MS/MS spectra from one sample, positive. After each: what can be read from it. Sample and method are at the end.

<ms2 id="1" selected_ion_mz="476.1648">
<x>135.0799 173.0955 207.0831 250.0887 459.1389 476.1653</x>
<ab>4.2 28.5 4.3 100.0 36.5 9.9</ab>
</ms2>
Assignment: Tentative formulas, best first: C23H30N3O4S2+ (93% of fragment height). Losses from the precursor: NH3 to 459.1389. tR 484 s.

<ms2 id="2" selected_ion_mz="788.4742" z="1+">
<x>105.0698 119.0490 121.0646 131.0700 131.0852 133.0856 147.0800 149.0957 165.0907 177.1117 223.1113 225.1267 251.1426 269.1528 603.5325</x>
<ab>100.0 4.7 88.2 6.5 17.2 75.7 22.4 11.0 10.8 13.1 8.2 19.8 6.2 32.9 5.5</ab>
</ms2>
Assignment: Ion C40H70NO14+, likely [M+NH4]+ of C40H66O14; structure open. tR 485 s.

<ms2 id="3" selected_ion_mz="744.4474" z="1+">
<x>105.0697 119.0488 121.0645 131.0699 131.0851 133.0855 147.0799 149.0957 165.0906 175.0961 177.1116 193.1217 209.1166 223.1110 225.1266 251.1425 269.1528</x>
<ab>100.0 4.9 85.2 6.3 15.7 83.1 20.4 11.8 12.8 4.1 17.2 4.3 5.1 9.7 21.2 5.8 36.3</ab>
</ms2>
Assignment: Ion C38H66NO13+, likely [M+NH4]+ of C38H62O13; structure open. tR 488 s.
Chance of each structure for C38H62O13 [M+NH4]+: OCCOCCOCCOCCOCCOCCOCCOCCOCCOCCOCCOCCOc1ccc(CCc2ccccc2)cc1 (in silico), p=0.09; CC(c1ccccc1)c1ccc(OCCOCCOCCOCCOCCOCCOCCOCCOCCOCCOCCOCCO)cc1 (in silico), p=0.04; OCCOCCOCCOCCOCCOCCOCCOCCOCCOCCOCCOCCOc1ccccc1CCc1ccccc1 (in silico), p=0.03; other, p=0.84

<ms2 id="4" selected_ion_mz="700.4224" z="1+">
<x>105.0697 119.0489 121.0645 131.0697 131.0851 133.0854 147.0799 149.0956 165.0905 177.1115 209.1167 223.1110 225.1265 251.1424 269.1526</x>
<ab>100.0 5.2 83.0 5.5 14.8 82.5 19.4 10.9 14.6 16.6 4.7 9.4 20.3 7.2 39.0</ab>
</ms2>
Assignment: Tentative formulas, best first: C36H62NO12+ (100% of fragment height). Small ions: 149.0956 C10H13O+, 133.0854 C6H13O3+, 131.0851 C10H11+, 121.0645 C8H9O+, 105.0697 C8H9+. Possible markers: 133.0854 (polyethylene glycol unit). tR 492 s.

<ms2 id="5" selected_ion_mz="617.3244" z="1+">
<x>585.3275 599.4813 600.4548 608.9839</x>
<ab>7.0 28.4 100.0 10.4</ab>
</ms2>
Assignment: Ion formula probably C32H50NaO10+. Another ion of the same compound would help confirm this. Much of the strong signal is not assigned to this ion. tR 499 s.

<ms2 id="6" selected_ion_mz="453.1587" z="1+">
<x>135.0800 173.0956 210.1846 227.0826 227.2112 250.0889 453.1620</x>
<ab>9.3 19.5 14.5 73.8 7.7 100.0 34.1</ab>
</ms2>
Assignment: Possibly a dimer of the ion at 227.0826. Tentative formulas, best first: C22H30ClN2O4S+ (95% of fragment height). Small ions: 135.0800 C9H11O+. tR 500 s.

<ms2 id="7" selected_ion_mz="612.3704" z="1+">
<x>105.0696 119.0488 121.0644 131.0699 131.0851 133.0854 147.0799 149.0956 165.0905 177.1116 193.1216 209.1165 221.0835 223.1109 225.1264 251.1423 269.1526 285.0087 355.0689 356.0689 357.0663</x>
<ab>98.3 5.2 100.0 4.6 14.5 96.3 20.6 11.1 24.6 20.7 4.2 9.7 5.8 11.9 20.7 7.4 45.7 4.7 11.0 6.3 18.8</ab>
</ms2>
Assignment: Ion C32H54NO10+, likely [M+NH4]+ of C32H50O10; structure open. tR 502 s.
Chance of each structure for C32H50O10 [M+NH4]+: CC(c1ccccc1)c1ccc(OCCOCCOCCOCCOCCOCCOCCOCCOCCO)cc1 (in silico), p=0.09; OCCOCCOCCOCCOCCOCCOCCOCCOCCOc1ccccc1CCc1ccccc1 (in silico), p=0.03; other, p=0.88

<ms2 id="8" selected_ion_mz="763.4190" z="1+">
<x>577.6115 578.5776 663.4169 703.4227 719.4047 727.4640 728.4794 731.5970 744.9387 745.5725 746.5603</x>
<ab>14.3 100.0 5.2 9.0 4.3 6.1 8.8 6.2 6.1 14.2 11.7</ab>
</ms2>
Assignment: Ion formula probably C36H63N2O15+. Another ion of the same compound would help confirm this. Much of the strong signal is not assigned to this ion. tR 509 s.

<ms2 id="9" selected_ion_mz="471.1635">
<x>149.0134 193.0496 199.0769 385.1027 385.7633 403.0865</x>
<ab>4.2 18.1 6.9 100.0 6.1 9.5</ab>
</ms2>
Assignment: Ion formula C25H27O9+; adduct and structure open. Another ion of the same compound would help confirm this. Much of the strong signal is not assigned to this ion. tR 513 s.

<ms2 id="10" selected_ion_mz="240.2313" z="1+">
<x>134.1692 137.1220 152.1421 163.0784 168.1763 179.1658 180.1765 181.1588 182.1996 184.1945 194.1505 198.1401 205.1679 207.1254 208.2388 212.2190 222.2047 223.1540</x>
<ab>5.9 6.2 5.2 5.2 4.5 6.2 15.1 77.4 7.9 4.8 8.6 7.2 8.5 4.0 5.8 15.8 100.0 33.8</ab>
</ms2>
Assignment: Ion formula probably C15H30NO+. Much of the strong signal is not assigned to this ion. tR 520 s.

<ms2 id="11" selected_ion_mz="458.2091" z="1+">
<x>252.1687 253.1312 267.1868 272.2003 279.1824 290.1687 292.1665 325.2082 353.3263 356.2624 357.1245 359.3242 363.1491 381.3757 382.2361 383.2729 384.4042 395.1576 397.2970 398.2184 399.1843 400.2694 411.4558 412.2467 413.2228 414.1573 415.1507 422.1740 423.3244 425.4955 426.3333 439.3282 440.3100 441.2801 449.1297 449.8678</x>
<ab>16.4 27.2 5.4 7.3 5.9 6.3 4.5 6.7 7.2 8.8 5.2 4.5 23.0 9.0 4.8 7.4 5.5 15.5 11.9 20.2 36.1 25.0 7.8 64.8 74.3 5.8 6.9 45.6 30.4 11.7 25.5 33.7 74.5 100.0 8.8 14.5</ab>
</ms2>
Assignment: Ion formula probably C24H32N3O4S+. Another ion of the same compound would help confirm this. Much of the strong signal is not assigned to this ion. tR 521 s.

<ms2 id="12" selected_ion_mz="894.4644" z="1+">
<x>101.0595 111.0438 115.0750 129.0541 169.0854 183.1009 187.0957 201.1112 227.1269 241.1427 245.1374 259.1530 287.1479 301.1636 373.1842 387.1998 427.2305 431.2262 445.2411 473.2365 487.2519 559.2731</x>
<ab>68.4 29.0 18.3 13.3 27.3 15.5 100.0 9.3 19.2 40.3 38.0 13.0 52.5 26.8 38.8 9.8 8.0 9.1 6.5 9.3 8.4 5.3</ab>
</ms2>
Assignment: Small ions: 129.0541 C6H9O3+, 115.0750 C6H11O2+, 111.0438 C6H7O2+, 101.0595 C5H9O2+. tR 521 s.

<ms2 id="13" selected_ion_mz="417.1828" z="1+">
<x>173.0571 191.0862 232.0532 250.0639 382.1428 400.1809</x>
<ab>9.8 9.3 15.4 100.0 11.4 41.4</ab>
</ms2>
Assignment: Ion formula probably C22H29N2O4S+. This scan alone may not settle the call. tR 524 s.

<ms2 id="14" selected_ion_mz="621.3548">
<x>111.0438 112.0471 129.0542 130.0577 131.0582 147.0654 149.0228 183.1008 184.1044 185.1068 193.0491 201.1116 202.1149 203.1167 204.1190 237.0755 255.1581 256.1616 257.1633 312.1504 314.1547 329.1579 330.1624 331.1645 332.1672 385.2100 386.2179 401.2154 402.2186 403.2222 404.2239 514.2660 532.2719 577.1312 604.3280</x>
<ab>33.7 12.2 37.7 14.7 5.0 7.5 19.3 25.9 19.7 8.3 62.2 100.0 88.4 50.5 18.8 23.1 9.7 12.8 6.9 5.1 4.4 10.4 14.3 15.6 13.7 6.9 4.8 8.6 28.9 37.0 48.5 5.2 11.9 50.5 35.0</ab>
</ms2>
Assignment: Losses from the precursor: NH3 to 604.3280. Small ions: 129.0542 C6H9O3+, 111.0438 C6H7O2+. tR 533 s.

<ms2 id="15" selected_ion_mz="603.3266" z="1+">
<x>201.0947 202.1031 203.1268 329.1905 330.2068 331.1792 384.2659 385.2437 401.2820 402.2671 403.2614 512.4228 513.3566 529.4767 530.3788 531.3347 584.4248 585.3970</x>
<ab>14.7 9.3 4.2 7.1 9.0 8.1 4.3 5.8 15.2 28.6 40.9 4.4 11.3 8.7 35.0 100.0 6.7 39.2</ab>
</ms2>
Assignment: Ion formula probably C30H49O12+. The selected precursor is its M+2 isotope peak. tR 534 s.

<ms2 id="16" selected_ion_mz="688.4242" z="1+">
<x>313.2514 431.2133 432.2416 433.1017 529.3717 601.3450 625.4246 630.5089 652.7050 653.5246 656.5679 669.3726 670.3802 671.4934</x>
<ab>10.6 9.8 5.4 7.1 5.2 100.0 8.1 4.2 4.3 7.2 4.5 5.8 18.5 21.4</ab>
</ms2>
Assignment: Tentative formulas, best first: C35H62NO12+ (46% of fragment height). tR 535 s.

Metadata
Species: Homo sapiens
Acquired on: LTQ Orbitrap Velos
Time: 0 h
Material: primary lung fibroblasts
Treatment: icMERS-CoV infection
Method: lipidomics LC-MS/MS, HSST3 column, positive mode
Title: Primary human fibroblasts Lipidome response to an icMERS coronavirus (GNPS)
